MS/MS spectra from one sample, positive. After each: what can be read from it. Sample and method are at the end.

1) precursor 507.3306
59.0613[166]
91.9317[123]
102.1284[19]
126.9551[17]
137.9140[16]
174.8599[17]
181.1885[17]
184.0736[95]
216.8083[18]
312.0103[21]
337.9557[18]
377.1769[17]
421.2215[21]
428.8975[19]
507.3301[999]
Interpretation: Small ions: 102.1284 C6H16N+, 59.0613 C2H7N2+. No formula scored well. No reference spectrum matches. RT 206 s.

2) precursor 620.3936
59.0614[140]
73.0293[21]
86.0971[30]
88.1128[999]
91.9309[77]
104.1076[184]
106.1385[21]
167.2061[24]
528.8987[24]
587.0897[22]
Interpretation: Small ions: 104.1076 C5H14NO+, 88.1128 C5H14N+, 59.0614 C2H7N2+. Commonly read as 104.1076 (choline), though other structures fit. No formula scored well. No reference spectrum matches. RT 206 s.

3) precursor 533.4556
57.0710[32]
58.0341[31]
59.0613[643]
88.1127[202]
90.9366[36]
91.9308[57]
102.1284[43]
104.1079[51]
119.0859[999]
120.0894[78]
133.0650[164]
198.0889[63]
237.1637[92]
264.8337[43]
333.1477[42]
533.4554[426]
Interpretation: C32H62NaO4+; most likely C32H62O4 as [M+Na]+. No structure assigned. Likely class: Fatty Acyls. Another ion of the same compound would help confirm this. RT 207 s.

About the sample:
Sample origin: Homo sapiens
Acquired on: Q-Exactive
Preparation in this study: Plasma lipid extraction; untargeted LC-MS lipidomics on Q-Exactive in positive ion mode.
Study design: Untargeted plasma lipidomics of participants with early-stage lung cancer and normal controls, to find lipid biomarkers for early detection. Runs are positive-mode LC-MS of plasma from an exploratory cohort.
Material: plasma
Method: positive mode LC-MS, Q-Exactive
Clinical group: early-stage lung cancer
Data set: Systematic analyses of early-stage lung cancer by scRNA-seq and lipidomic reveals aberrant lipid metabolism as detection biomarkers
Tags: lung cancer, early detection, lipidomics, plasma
